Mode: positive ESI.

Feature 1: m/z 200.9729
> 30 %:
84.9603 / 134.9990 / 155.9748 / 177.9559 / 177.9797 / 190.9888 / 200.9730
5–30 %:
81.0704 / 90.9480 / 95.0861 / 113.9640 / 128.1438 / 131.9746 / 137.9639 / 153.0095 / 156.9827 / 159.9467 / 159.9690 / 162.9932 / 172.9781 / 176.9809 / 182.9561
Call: Precursor loses CO to 172.9781. No confident formula. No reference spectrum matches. It comes off at 33 s.

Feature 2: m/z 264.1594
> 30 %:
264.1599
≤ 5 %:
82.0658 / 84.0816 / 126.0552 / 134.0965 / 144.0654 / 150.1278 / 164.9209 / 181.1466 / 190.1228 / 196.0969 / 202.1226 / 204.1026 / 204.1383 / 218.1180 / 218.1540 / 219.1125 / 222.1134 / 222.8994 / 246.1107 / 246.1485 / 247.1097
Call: Tentative composition C15H22NO3+. This ion alone may not settle the call. It comes off at 41 s.
Peak formulas, by exact mass: m/z 82.0658 C5H8N+; m/z 84.0816 C5H10N+; m/z 126.0552 C6H8NO2+; m/z 134.0965 C9H12N+; m/z 144.0654 C6H10NO3+; m/z 150.1278 C10H16N+; m/z 190.1228 C12H16NO+ (C3H6O2 lost); m/z 196.0969 C10H14NO3+ (C5H8 lost); m/z 202.1226 C13H16NO+ (C2H6O2 lost); m/z 204.1026 C12H14NO2+ (C3H8O lost); m/z 204.1383 C13H18NO+ (C2H4O2 lost); m/z 218.1180 C13H16NO2+ (C2H6O lost); m/z 218.1540 C14H20NO+ (CH2O2 lost); m/z 222.1134 C12H16NO3+ (C3H6 lost); m/z 246.1485 C15H20NO2+ (H2O lost); m/z 264.1599 C15H22NO3+ precursor

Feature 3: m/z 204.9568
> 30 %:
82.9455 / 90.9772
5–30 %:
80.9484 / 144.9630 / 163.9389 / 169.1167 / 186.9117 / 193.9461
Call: Likely inorganic or metal-containing ion. It comes off at 35 s.

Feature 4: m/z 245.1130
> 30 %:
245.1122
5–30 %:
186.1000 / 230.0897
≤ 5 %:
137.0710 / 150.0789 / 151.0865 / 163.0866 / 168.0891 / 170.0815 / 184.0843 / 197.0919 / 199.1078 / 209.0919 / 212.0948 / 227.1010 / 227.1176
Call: Likely Palythine, COC1=C(NCC(=O)O)CC(O)(CO)CC1=N (C10H16N2O5, [M+H]+). It comes off at 37 s.
Ranked candidates for C10H16N2O5 [M+H]+: Palythine, COC1=C(NCC(=O)O)CC(O)(CO)CC1=N (0.78); none of these (0.22)
Peak formulas, by exact mass: m/z 137.0710 C7H9N2O+; m/z 151.0865 C8H11N2O+ (C2H6O4 lost); m/z 163.0866 C9H11N2O+ (CH6O4 lost); m/z 170.0815 C8H12NO3+ from *C1=C(OC)C(=N)CC(O)(CO)C1; m/z 197.0919 C9H13N2O3+ (CH4O2 lost); m/z 199.1078 C9H15N2O3+ (CH2O2 lost); m/z 209.0919 C10H13N2O3+ (2 H2O lost); m/z 230.0897 C9H14N2O5+•; m/z 245.1122 C10H17N2O5+ precursor

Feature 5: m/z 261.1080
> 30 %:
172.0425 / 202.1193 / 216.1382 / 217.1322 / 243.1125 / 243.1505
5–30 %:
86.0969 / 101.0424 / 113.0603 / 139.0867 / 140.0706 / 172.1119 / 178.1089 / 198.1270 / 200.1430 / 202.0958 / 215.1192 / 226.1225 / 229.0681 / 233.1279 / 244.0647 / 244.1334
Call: By mass alone: 140.0706 C7H10NO2+, 139.0867 C7H11N2O+, 113.0603 C6H9O2+, 86.0969 C5H12N+. Commonly read as 86.0969 (leucine or isoleucine immonium), though other structures fit. No confident formula. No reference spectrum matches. It comes off at 38 s.

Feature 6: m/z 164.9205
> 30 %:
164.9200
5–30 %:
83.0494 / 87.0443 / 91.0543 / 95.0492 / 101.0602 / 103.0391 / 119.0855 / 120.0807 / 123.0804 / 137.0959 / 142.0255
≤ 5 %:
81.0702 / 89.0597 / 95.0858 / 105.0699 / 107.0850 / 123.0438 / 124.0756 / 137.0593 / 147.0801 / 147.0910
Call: No confident formula. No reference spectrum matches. It comes off at 43 s.

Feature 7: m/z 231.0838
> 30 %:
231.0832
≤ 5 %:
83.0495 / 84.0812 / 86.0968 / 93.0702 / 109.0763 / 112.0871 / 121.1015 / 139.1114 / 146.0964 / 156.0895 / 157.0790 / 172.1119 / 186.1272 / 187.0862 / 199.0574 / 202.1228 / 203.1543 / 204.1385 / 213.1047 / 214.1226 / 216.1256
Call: Precursor loses CH4O to 199.0574. By mass alone: 112.0871 C5H10N3+, 109.0763 C6H9N2+, 93.0702 C7H9+, 84.0812 C5H10N+. Commonly read as 84.0812 (lysine or pipecolate immonium), though other structures fit. No confident formula. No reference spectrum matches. It comes off at 40 s.

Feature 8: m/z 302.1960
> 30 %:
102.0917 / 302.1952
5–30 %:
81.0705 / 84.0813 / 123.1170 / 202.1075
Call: Tentatively CC1(C)CC(OC(=O)CCC(=O)O)CC(C)(C)N1CCO or a related isomer (C15H27NO5, [M+H]+). It comes off at 41 s.
Ranked candidates for C15H27NO5 [M+H]+: CC1(C)CC(OC(=O)CCC(=O)O)CC(C)(C)N1CCO (0.38); CC1(C)CC(O)CC(C)(C)N1CCOC(=O)CCC(=O)O (0.05); CCON1C(C)(C)CC(OC(=O)CCC(=O)O)CC1(C)C (0.04); CC(O)N1C(C)(C)CC(OC(=O)CCC(=O)O)CC1(C)C (0.03); none of these (0.50)
Peak formulas, by exact mass: m/z 81.0705 C6H9+; m/z 84.0813 C5H10N+; m/z 102.0917 C5H12NO+; m/z 123.1170 C9H15+; m/z 202.1075 C9H16NO4+; m/z 302.1952 C15H28NO5+ precursor

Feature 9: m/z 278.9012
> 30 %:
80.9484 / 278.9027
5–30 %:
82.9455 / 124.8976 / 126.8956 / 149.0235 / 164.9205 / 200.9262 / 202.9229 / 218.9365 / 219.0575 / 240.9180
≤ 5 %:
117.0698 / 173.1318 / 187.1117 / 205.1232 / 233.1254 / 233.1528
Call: Likely inorganic or metal-containing ion. A better scan would help confirm this. It comes off at 36 s.

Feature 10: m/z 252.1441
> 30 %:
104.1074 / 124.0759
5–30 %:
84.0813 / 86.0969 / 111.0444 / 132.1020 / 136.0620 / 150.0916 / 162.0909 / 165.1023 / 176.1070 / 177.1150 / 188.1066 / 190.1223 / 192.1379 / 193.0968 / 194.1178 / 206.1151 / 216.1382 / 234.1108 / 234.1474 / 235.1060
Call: Likely formula C10H22NO6 ([M]+, ion C10H22NO6+). A better scan would help confirm this. It comes off at 38 s.
Ranked candidates for C10H22NO6 [M]+: C[N+](C)(C)CCOC(=O)C(O)C(O)C(O)CO (in silico) (0.14); none of these (0.86)
Peak formulas, by exact mass: m/z 84.0813 C5H10N+; m/z 86.0969 C5H12N+; m/z 104.1074 C5H14NO+; m/z 111.0444 C6H7O2+; m/z 124.0759 C7H10NO+; m/z 132.1020 C6H14NO2+; m/z 150.0916 C9H12NO+; m/z 162.0909 C10H12NO+ (H10O5 lost)

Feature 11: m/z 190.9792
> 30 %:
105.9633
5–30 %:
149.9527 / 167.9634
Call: Likely inorganic or metal-containing ion. A better scan would help confirm this. It comes off at 33 s.

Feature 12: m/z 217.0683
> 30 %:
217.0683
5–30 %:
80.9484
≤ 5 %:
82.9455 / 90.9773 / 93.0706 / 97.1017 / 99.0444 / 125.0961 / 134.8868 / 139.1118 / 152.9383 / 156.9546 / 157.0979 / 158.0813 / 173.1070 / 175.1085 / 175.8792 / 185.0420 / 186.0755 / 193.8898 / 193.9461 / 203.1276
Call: Tentative composition C7H14NaO6+. A better scan would help confirm this. It comes off at 42 s.

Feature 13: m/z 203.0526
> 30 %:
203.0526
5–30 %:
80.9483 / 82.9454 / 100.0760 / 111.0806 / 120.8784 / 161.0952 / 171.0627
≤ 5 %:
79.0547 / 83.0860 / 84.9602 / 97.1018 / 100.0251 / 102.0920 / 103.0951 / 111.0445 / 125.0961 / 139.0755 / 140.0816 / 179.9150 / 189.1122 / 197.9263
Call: Tentative composition C6H12NaO6+. A better scan would help confirm this. It comes off at 43 s.

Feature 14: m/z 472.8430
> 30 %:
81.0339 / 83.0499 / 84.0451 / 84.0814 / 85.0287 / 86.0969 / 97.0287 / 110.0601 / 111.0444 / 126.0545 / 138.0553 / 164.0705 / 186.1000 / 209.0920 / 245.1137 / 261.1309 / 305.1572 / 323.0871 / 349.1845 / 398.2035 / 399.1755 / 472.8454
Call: By mass alone: 138.0553 C7H8NO2+, 111.0444 C6H7O2+, 110.0601 C6H8NO+, 97.0287 C5H5O2+, 86.0969 C5H12N+, 85.0287 C4H5O2+, 84.0814 C5H10N+, 81.0339 C5H5O+. Commonly read as 86.0969 (leucine or isoleucine immonium), 84.0814 (lysine or pipecolate immonium), though other structures fit. No confident formula. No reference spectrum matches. It comes off at 39 s.

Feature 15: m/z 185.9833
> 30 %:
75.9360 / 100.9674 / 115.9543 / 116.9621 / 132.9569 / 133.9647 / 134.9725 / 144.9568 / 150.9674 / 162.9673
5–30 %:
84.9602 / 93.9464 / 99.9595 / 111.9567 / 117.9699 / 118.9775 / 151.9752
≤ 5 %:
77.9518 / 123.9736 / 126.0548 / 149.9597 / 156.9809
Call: Likely inorganic or metal-containing ion. It comes off at 33 s.

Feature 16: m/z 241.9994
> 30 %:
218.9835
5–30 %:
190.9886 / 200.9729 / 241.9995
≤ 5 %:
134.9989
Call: Likely inorganic or metal-containing ion. It comes off at 34 s.

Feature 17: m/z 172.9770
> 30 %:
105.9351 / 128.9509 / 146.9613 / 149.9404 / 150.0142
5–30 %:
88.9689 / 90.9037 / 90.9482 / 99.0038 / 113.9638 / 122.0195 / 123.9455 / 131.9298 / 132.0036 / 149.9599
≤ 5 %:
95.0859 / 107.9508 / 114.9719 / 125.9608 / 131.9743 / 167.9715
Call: Likely inorganic or metal-containing ion. It comes off at 46 s.

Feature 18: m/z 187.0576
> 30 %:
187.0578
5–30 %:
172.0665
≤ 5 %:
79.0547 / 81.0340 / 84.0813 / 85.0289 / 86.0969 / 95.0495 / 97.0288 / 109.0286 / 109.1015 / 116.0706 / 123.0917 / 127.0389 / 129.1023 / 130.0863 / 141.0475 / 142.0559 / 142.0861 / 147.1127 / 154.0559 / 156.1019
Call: No confident formula. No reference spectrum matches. It comes off at 39 s.

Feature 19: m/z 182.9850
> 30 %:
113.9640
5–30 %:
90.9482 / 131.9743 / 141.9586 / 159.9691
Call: Likely inorganic or metal-containing ion. It comes off at 32 s.

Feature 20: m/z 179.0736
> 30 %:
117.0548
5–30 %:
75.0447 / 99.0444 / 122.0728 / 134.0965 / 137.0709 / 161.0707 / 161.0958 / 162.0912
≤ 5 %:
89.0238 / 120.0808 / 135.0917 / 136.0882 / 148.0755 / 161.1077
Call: By mass alone: 117.0548 C5H9O3+. Tentative formulas, best first: C7H15O3S+ 0.42. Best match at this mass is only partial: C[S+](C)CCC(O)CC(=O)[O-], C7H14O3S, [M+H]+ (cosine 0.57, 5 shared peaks). It comes off at 38 s.

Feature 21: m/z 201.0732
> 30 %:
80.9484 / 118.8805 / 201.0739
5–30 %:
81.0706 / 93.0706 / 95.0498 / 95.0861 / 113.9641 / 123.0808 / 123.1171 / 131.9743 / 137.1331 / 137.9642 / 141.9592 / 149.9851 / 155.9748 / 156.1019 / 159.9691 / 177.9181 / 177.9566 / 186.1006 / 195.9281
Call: Tentative composition C7H14NaO5+. A better scan would help confirm this. It comes off at 44 s.

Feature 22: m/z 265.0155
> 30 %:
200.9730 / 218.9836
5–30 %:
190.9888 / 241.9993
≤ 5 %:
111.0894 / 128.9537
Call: Likely metal adduct ion. It comes off at 34 s.

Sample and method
Source given for the study: environmental samples
MS platform: Q Exactive
Study design: Twenty-five common xenobiotics were spiked at several amounts into coastal seawater and stored at pH 2 or pH 7 for 20 h. Samples were then extracted on PPL resin to test extraction efficiency and possible hydrolytic degradation.
Time: 20 h
Dose: 1 ng
Material: seawater extracted on PPL resin
Treatment: xenobiotic mix spike
Storage ph: 7
Setting: coastal seawater pier
Study: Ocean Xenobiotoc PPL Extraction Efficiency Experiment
